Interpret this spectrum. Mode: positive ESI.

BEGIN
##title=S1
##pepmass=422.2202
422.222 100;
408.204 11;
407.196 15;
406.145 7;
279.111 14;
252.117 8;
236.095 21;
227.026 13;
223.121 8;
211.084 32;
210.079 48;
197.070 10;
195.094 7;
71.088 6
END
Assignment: No formula scored well. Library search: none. Retention 6.5 min.

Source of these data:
Species: Pseudomonas aeruginosa
Acquired on: impact
Medium: Romling artificial sputum medium
Time: 72 h
Setting: static 24-well plate, 37 C
Porcine gastric mucin % w/v: 0.5
Strain: PAO1
Dataset: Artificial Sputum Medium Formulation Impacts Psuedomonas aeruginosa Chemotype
Keywords: artificial sputum medium, ASM, Biofilm
Accession: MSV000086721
